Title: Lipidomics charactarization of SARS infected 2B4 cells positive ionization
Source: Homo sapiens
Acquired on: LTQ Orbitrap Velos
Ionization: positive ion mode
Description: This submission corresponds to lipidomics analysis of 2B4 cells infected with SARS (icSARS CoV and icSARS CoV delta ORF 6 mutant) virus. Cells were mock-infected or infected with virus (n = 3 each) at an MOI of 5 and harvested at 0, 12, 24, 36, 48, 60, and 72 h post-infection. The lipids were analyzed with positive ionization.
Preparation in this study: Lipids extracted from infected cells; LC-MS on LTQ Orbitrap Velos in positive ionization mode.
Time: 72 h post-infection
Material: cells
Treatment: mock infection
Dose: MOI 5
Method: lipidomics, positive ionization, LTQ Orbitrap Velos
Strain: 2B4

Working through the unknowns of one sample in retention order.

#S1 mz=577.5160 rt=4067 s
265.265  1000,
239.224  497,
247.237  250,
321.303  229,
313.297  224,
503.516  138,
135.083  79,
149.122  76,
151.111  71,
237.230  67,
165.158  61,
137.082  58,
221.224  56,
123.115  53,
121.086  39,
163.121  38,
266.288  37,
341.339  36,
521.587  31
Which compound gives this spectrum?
Mass differences fit C2H2O3 to 503.516. The ion is C37H69O4+. This scan alone may not settle the call.

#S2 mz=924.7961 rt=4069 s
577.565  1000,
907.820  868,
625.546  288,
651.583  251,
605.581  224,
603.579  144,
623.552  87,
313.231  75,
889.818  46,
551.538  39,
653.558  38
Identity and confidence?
The ion is C59H106NO6+. This scan alone may not settle the call.

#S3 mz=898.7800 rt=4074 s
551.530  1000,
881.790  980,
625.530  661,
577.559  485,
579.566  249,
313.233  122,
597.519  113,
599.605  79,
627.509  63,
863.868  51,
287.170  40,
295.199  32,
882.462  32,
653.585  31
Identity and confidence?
The ion is C57H104NO6+. This scan alone may not settle the call.

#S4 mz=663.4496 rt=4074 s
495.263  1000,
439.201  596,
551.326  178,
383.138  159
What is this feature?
Likely Tris(2,4-di-tert-butylphenyl)phosphate, CC(C)(C)c1ccc(OP(=O)(Oc2ccc(C(C)(C)C)cc2C(C)(C)C)Oc2ccc(C(C)(C)C)cc2C(C)(C)C)c(C(C)(C)C)c1 or a close isomer (C42H63O4P, [M+H]+). Class: Organic phosphoric acids and derivatives. Confidence 0.83.
Chance of each structure for C42H63O4P [M+H]+: Tris(2,4-di-tert-butylphenyl)phosphate, CC(C)(C)c1ccc(OP(=O)(Oc2ccc(C(C)(C)C)cc2C(C)(C)C)Oc2ccc(C(C)(C)C)cc2C(C)(C)C)c(C(C)(C)C)c1 0.43; tris(3,5-ditert-butylphenyl) phosphate, CC(C)(C)c1cc(OP(=O)(Oc2cc(C(C)(C)C)cc(C(C)(C)C)c2)Oc2cc(C(C)(C)C)cc(C(C)(C)C)c2)cc(C(C)(C)C)c1 0.03; something else 0.54

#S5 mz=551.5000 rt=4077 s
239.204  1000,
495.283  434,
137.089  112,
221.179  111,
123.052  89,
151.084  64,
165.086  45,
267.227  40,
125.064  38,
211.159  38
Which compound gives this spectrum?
The ion is C35H67O4+. This scan alone may not settle the call.

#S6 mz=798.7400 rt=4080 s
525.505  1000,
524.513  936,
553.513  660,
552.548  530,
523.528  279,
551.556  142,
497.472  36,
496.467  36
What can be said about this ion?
Tentative composition C49H98NO6+. What was isolated is the M+2 isotope of that ion.

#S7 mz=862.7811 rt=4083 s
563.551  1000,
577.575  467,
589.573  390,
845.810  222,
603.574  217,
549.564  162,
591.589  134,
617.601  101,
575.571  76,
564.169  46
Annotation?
The ion is C54H104NO6+. This scan alone may not settle the call.

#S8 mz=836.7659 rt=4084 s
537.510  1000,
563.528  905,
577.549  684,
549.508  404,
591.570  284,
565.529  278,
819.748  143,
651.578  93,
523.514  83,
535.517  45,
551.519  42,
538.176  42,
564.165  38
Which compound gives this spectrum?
The ion is C52H102NO6+. This scan alone may not settle the call.

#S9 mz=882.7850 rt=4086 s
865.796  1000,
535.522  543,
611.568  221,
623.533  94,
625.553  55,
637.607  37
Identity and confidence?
Tentative composition C57H104NO5+. This scan alone may not settle the call.

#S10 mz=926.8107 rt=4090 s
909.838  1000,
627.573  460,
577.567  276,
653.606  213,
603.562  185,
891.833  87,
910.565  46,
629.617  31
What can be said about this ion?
Tentative composition C59H108NO6+.

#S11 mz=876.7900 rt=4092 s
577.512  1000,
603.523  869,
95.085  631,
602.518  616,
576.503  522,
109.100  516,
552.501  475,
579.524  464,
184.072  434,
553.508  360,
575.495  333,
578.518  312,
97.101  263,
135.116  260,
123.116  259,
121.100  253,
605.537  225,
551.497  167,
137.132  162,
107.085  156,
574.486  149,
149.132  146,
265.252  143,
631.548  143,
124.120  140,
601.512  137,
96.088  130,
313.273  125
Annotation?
Small ions: 137.132 C10H17+, 135.116 C10H15+, 123.116 C9H15+, 121.100 C9H13+, 109.100 C8H13+, 107.085 C8H11+, 97.101 C7H13+, 95.085 C7H11+.

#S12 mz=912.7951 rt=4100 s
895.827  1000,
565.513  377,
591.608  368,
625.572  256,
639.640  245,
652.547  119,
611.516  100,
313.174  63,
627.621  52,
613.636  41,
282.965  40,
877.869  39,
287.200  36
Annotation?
Tentative composition C58H106NO6+. Much of the strong signal is not assigned to this ion.

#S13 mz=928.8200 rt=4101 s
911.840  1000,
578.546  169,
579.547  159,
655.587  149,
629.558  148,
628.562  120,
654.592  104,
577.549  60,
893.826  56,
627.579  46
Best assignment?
Tentative composition C59H108NO6+. What was isolated is the M+2 isotope of that ion.

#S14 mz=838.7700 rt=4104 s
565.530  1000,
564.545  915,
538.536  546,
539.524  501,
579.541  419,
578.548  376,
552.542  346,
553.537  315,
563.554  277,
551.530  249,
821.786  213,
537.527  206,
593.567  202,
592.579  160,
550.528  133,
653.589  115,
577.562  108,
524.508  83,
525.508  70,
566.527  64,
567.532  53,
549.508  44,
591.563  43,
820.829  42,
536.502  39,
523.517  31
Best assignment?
Tentative composition C52H102NO6+. What was isolated is the M+2 isotope of that ion.

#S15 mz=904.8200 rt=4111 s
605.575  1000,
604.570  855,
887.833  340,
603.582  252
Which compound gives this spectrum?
Tentative composition C57H108NO6+. What was isolated is the M+2 isotope of that ion.

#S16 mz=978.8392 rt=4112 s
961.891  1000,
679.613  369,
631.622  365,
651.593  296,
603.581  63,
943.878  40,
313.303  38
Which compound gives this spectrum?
Tentative composition C63H112NO6+. This scan alone may not settle the call.

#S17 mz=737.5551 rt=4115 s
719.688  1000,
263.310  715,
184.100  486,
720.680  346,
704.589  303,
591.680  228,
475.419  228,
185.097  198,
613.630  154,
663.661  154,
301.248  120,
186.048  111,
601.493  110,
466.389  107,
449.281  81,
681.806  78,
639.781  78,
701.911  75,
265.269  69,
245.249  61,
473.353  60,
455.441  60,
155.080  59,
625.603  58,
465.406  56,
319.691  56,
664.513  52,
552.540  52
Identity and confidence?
Tentative composition C42H78N2O6P+. This scan alone may not settle the call.

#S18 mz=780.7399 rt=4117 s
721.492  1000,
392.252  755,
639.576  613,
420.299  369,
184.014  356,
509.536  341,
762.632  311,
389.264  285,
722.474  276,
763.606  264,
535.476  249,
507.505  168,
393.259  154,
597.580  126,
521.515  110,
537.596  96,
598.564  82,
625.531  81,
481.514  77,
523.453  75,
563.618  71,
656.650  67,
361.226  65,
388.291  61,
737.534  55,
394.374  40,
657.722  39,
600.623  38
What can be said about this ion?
Tentative composition C49H98NO5+.

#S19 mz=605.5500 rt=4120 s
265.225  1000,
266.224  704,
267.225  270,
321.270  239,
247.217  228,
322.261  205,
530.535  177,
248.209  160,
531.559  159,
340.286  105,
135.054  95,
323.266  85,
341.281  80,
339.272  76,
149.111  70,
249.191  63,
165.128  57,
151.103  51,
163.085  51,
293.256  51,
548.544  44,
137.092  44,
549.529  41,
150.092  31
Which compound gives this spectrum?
The ion is C39H73O4+. This scan alone may not settle the call.
